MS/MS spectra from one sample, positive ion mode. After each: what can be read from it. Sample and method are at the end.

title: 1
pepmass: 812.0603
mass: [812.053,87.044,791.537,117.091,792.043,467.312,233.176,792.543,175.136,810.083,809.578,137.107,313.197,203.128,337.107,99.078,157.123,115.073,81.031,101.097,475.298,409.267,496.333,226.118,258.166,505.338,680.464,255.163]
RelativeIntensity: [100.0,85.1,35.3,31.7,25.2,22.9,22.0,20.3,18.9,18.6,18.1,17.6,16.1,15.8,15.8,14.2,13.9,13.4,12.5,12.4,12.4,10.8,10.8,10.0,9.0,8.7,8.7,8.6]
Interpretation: Small ions: 137.107 C8H13N2+, 117.091 C6H13O2+, 87.044 C4H7O2+. No formula scored well. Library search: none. RT = 541 s

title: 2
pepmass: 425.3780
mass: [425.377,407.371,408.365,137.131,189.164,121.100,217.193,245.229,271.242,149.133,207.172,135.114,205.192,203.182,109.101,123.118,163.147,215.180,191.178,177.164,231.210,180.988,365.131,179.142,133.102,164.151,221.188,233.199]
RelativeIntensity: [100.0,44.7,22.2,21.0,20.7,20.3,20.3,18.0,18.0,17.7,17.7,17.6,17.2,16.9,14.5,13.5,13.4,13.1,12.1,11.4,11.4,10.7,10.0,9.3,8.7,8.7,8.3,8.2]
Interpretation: The ion is C30H49O+. RT = 540 s

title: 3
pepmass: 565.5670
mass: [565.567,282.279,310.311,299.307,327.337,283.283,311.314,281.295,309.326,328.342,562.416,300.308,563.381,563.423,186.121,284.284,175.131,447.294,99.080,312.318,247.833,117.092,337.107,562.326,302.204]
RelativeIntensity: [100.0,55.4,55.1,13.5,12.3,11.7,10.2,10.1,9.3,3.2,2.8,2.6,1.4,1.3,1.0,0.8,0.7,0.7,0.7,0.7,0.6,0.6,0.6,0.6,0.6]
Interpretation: [M+H]+ of C36H72N2O2; probably N-[2-(hexadecanoylamino)ethyl]octadecanamide, CCCCCCCCCCCCCCCCCC(=O)NCCNC(=O)CCCCCCCCCCCCCCC or a near isomer. RT = 540 s

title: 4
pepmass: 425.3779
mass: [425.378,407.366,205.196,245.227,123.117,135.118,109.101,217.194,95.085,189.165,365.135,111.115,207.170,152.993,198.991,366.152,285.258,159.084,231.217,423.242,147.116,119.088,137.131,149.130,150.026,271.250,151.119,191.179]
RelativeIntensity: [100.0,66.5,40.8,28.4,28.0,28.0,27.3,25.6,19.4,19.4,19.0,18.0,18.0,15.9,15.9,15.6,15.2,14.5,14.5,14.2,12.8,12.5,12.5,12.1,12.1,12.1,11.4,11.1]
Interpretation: The ion is C30H49O+. RT = 541 s

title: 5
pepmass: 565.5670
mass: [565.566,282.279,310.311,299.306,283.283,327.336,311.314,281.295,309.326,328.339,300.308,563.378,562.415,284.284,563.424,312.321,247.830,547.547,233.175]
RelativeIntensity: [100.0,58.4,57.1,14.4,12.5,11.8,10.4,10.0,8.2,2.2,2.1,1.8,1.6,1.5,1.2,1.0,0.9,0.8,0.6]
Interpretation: The ion is C36H73N2O2+. A better scan would help confirm this. RT = 541 s

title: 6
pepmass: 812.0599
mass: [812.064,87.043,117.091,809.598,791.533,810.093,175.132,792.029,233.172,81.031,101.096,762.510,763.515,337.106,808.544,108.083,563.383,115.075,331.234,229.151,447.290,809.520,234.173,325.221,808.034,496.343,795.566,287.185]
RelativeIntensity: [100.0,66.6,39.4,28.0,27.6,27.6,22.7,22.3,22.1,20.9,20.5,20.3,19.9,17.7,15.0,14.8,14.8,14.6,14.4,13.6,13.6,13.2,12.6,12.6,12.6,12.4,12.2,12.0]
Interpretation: Small ions: 115.075 C6H11O2+, 101.096 C6H13O+, 87.043 C4H7O2+. No formula scored well. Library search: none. RT = 541 s

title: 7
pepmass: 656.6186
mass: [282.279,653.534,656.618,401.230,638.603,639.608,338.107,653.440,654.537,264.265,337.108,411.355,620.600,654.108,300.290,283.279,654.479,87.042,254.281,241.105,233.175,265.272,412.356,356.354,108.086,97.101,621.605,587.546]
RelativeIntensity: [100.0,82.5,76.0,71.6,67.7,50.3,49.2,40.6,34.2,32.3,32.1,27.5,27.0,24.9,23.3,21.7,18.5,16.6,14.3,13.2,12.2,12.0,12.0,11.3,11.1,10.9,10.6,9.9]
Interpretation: The ion is C40H82NO5+. A better scan would help confirm this. RT = 542 s

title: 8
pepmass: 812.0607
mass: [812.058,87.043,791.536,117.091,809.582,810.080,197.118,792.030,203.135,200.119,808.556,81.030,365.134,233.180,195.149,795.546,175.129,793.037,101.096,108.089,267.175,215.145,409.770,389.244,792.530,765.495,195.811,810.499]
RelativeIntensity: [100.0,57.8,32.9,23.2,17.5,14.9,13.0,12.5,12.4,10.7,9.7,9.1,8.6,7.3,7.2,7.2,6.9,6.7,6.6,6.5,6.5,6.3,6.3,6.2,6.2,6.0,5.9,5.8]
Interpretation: Small ions: 117.091 C6H13O2+, 101.096 C6H13O+. No formula scored well. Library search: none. RT = 542 s

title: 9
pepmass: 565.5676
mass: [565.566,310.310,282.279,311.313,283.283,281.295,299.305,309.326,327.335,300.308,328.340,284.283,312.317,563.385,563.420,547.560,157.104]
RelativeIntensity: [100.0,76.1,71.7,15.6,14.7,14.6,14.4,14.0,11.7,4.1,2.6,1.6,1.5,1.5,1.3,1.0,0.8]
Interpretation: [M+H]+ of C36H72N2O2; probably N-[2-(hexadecanoylamino)ethyl]octadecanamide, CCCCCCCCCCCCCCCCCC(=O)NCCNC(=O)CCCCCCCCCCCCCCC or a near isomer. Class: Fatty Acyls. Confidence 0.73. RT = 543 s.
Chance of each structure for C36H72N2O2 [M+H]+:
0.73 N-[2-(hexadecanoylamino)ethyl]octadecanamide, CCCCCCCCCCCCCCCCCC(=O)NCCNC(=O)CCCCCCCCCCCCCCC
0.27 other
Peak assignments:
m/z 281.295 C18H37N2+
m/z 282.279 C18H36NO+
m/z 299.305 C18H39N2O+
m/z 309.326 C20H41N2+
m/z 310.310 C20H40NO+
m/z 327.335 C20H43N2O+
m/z 565.566 C36H73N2O2+ (precursor)

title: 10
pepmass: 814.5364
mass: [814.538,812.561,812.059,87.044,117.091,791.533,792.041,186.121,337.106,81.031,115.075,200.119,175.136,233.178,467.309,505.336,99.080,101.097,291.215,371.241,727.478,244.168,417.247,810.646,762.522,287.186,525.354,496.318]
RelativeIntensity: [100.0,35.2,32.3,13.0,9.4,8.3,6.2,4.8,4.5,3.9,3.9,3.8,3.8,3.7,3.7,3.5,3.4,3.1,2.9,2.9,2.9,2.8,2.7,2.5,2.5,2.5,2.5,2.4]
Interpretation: Small ions: 117.091 C6H13O2+, 115.075 C6H11O2+, 99.080 C6H11O+, 87.044 C4H7O2+. No formula scored well. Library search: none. RT = 541 s

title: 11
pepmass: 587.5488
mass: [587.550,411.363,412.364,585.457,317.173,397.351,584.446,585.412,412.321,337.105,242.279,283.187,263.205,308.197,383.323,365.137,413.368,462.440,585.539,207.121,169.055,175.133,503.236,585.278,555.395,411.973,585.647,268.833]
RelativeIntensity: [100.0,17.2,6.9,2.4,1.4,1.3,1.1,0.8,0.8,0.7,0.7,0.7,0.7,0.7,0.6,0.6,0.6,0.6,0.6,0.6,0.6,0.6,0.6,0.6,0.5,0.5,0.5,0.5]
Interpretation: The ion is C36H72N2NaO2+. Another ion of the same compound would help confirm this. RT = 539 s

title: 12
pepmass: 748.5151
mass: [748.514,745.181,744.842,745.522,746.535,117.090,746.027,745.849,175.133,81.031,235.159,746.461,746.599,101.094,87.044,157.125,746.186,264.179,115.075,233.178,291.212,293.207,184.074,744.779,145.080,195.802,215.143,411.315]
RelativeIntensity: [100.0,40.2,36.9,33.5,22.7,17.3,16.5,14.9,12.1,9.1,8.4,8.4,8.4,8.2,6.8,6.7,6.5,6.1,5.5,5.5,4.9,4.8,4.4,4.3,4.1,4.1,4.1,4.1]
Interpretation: Small ions: 117.090 C6H13O2+, 115.075 C6H11O2+, 87.044 C4H7O2+. No formula scored well. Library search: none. RT = 544 s

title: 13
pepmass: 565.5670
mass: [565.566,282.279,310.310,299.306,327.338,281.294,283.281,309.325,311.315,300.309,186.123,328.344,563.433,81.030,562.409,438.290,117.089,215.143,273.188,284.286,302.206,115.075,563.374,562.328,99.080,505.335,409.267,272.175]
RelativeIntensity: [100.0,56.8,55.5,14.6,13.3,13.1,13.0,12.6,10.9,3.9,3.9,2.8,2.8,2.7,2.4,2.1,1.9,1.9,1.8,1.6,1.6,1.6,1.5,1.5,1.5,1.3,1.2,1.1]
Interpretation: [M+H]+ of C36H72N2O2; probably N-[2-(hexadecanoylamino)ethyl]octadecanamide, CCCCCCCCCCCCCCCCCC(=O)NCCNC(=O)CCCCCCCCCCCCCCC or a near isomer. Confidence 0.72. RT = 538 s.
Chance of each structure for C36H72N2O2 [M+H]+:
0.72 N-[2-(hexadecanoylamino)ethyl]octadecanamide, CCCCCCCCCCCCCCCCCC(=O)NCCNC(=O)CCCCCCCCCCCCCCC
0.28 other
Peak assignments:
m/z 281.294 C18H37N2+
m/z 282.279 C18H36NO+
m/z 299.306 C18H39N2O+
m/z 309.325 C20H41N2+
m/z 310.310 C20H40NO+
m/z 565.566 C36H73N2O2+ (precursor)

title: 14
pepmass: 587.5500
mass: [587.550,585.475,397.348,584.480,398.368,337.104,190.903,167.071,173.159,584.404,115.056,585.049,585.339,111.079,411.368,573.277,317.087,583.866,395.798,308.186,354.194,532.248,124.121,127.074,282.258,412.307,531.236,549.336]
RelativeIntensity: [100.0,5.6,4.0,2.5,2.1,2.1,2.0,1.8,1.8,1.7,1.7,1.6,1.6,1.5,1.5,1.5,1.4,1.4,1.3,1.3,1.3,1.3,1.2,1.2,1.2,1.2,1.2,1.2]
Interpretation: Ion formula probably C36H72N2NaO2+. Another ion of the same compound would help confirm this. RT = 537 s

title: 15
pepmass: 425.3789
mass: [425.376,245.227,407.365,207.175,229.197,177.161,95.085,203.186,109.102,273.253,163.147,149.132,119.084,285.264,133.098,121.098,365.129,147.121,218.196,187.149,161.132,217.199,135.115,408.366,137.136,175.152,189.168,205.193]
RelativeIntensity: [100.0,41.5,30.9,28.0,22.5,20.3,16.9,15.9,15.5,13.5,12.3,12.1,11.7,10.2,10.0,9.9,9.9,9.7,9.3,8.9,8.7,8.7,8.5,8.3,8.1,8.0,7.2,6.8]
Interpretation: The ion is C30H49O+. A better scan would help confirm this. RT = 539 s

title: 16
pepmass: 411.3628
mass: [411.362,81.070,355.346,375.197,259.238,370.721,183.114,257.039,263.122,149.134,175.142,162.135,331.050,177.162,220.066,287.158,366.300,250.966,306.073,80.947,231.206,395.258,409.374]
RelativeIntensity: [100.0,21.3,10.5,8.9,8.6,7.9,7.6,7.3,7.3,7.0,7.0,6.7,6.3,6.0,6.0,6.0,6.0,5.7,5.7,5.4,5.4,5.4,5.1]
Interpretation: Ion formula probably C29H47O+. A better scan would help confirm this. RT = 540 s

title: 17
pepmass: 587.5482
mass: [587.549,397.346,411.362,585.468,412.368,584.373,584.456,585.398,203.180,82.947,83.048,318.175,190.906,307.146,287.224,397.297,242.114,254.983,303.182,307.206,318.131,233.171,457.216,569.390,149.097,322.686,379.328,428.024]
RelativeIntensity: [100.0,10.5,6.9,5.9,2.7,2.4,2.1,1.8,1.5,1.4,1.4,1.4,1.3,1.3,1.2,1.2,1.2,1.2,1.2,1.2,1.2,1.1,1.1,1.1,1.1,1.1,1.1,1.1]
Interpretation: Ion formula probably C36H72N2NaO2+. Another ion of the same compound would help confirm this. RT = 538 s

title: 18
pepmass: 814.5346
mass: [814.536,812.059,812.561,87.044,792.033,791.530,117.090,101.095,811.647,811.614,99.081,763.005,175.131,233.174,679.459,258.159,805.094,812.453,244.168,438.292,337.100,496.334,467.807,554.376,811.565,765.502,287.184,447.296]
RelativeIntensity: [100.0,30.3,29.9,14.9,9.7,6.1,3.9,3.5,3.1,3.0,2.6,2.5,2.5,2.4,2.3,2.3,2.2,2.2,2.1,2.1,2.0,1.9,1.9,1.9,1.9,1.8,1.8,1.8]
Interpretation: Small ions: 101.095 C6H13O+, 99.081 C6H11O+, 87.044 C4H7O2+. No formula scored well. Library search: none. RT = 542 s

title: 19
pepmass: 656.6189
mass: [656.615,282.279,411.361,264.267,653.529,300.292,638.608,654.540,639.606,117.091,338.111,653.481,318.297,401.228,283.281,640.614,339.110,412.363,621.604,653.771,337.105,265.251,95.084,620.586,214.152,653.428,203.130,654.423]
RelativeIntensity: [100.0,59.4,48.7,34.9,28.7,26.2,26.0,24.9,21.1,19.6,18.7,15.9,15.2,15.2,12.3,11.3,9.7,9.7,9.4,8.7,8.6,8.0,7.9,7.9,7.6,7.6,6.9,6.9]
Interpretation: Probably Cer 40:0;O4, C40H81NO5, as [M+H]+. RT = 543 s

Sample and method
Species: Homo sapiens
Acquired on: maXis
Study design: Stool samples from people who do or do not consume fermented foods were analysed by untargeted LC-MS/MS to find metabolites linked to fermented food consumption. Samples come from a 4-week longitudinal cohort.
Material: feces
Dataset: Danone fermentation study
Keywords: fecal, fermentation, fermented foods
Accession: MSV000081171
